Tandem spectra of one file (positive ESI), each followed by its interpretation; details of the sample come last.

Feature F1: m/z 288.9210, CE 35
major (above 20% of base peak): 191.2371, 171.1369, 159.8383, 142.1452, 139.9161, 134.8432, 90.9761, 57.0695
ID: No confident formula. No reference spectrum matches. Retention 523 s.

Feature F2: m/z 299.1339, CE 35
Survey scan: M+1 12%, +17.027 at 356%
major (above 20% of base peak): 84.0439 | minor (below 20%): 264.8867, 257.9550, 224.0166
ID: Tentative composition C12H19N4O5+. Confidence 0.71. Retention 523 s.
Peak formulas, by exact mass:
84.0439 C4H6NO+

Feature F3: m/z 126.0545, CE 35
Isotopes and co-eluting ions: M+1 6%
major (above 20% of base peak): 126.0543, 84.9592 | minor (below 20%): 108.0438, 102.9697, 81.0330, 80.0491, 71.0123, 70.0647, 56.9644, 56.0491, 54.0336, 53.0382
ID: C6H8NO2+; most likely C6H7NO2 as [M+H]+. No structure assigned. Confidence 0.79. Retention 525 s.
Candidates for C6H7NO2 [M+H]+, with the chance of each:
7-methyl-4H-1,4-oxazepin-5-one, CC1=CC(=O)NC=CO1 0.09
2-methyl-4H-1,4-oxazepin-5-one, CC1=CNC(=O)C=CO1 0.06
Cc1occc(=O)c1N (in silico) 0.04
2-methyl-1,4-oxazepin-6-ol, CC1=CN=CC(O)=CO1 0.03
Cc1c(N)occc1=O (in silico) 0.03
other 0.75
Peak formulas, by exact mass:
53.0382 C4H5+ (C2H3NO2 lost)
54.0336 C3H4N+ (C3H4O2 lost)
56.0491 C3H6N+ (C3H2O2 lost)
70.0647 C4H8N+ (C2O2 lost)
71.0123 C3H3O2+ (C3H5N lost)
80.0491 C5H6N+ (CH2O2 lost)
81.0330 C5H5O+ (CH3NO lost)
108.0438 C6H6NO+ (H2O lost)
126.0543 precursor

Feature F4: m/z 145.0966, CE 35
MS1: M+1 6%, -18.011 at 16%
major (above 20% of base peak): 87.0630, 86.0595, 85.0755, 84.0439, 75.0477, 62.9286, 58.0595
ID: The ion is C6H13N2O2+. Confidence 1.00. Retention 524 s.
Peak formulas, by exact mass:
84.0439 C4H6NO+ (C2H7NO lost)
85.0755 C4H9N2+ (C2H4O2 lost)
86.0595 C4H8NO+ (C2H5NO lost)

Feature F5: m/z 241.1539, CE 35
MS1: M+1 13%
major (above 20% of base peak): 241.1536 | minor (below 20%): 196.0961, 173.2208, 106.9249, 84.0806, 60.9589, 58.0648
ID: Tentative composition C12H21N2O3+. Confidence 0.87. Retention 524 s.
Peak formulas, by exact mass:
58.0648 C3H8N+
84.0806 C5H10N+
196.0961 C10H14NO3+ (C2H7N lost)
241.1536 precursor

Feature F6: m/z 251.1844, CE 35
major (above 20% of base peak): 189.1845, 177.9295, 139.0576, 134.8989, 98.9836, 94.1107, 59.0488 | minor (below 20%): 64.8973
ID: The ion is C12H27O5+. This scan alone may not settle the call. Much of the strong signal is not assigned to this ion. The spectrum may be mixed. Retention 520 s.

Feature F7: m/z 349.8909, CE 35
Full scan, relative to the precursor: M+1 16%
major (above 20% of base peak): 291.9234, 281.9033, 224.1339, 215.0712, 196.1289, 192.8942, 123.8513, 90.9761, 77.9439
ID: Reads as inorganic or metal-containing ion. Confidence 0.65. Retention 521 s.

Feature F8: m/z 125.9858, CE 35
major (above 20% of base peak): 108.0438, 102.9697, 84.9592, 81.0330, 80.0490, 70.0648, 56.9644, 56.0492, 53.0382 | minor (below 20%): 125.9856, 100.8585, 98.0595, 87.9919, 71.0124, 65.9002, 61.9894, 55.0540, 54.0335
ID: No confident formula. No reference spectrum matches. The spectrum may be mixed. Retention 524 s.

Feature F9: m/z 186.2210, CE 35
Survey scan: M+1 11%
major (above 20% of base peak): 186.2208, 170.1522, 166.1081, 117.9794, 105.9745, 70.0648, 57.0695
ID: The ion is C12H28N+. Retention 525 s.

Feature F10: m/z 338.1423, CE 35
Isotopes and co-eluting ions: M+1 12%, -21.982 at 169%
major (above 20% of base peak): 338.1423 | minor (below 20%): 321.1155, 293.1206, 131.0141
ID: Tentative composition C12H21N5NaO5+. Confidence 0.86. Retention 520 s.
Candidates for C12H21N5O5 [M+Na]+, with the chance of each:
CC(NC(=O)C(CC(N)=O)NC(=O)C1CC(O)CN1)C(N)=O (in silico) 0.07
NC(=O)CCC(NC(=O)C1CC(O)CN1)C(=O)NCC(N)=O (in silico) 0.03
other 0.90
Peak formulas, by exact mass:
293.1206 C11H18N4NaO4+ (CH3NO lost)
321.1155 C12H18N4NaO5+ (NH3 lost)
338.1423 precursor

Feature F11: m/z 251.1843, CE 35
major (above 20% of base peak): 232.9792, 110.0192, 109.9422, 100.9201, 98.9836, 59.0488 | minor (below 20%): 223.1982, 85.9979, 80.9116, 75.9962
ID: The ion is C12H27O5+. This scan alone may not settle the call. Much of the strong signal is not assigned to this ion. Retention 523 s.

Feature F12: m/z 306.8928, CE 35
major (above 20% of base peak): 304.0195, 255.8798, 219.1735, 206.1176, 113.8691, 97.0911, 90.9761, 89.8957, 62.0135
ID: Reads as inorganic or metal-containing ion. Confidence 0.80. Retention 522 s.

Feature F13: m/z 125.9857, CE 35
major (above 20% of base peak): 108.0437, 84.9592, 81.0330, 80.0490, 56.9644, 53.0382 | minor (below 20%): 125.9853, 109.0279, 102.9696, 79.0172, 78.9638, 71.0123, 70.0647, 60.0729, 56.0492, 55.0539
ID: No confident formula. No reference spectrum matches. The spectrum may be mixed. Retention 521 s.

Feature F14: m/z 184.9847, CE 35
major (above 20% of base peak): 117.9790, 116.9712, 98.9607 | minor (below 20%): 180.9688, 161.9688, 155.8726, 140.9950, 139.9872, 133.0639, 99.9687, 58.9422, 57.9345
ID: Reads as inorganic or metal-containing ion. Confidence 0.80. Retention 520 s.

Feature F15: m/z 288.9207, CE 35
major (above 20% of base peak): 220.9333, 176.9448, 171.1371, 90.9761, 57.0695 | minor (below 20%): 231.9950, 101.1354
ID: No confident formula. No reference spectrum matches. Retention 520 s.

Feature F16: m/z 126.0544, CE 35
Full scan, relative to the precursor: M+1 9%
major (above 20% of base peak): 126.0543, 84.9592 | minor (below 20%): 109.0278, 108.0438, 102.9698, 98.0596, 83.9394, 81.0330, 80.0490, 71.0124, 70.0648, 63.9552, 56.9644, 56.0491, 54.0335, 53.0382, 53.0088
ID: C6H8NO2+; most likely C6H7NO2 as [M+H]+. No structure assigned. Confidence 0.79. Retention 522 s.
Candidates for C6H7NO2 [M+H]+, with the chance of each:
7-methyl-4H-1,4-oxazepin-5-one, CC1=CC(=O)NC=CO1 0.09
2-methyl-4H-1,4-oxazepin-5-one, CC1=CNC(=O)C=CO1 0.06
Cc1occc(=O)c1N (in silico) 0.04
2-methyl-1,4-oxazepin-6-ol, CC1=CN=CC(O)=CO1 0.03
Cc1c(N)occc1=O (in silico) 0.03
other 0.75
Peak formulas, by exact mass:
53.0382 C4H5+ (C2H3NO2 lost)
54.0335 C3H4N+ (C3H4O2 lost)
56.0491 C3H6N+ (C3H2O2 lost)
70.0648 C4H8N+ (C2O2 lost)
71.0124 C3H3O2+ (C3H5N lost)
80.0490 C5H6N+ (CH2O2 lost)
81.0330 C5H5O+ (CH3NO lost)
98.0596 C5H8NO+ (CO lost)
108.0438 C6H6NO+ (H2O lost)
109.0278 C6H5O2+ (NH3 lost)
126.0543 precursor

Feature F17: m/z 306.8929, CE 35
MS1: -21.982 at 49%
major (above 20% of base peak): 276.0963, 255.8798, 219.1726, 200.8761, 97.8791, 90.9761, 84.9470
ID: Reads as inorganic or metal-containing ion. This scan alone may not settle the call. Confidence 0.78. Retention 525 s.

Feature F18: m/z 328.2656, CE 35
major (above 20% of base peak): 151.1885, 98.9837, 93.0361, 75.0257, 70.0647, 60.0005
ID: Tentative composition C19H38NOS+. Another ion of the same compound would help confirm this. Confidence 0.60. The spectrum may be mixed. Retention 523 s.
Peak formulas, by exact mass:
70.0647 C4H8N+
75.0257 C3H7S+
93.0361 C3H9OS+

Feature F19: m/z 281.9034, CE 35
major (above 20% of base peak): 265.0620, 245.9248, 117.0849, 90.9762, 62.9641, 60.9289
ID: Reads as inorganic or metal-containing ion. Confidence 0.65. Retention 522 s.

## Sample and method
Species: Homo sapiens
Mass spectrometer: Obitrap ID-X Tribrid
Study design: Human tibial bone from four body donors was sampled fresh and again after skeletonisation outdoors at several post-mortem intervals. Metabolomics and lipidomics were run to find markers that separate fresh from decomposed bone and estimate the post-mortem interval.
Time: 219 days post-mortem
Clinical group: deceased body donor
Decomposition stage: Skeletonised
Material: tibial bone
Method: HILIC, positive ESI, metabolomics
Project: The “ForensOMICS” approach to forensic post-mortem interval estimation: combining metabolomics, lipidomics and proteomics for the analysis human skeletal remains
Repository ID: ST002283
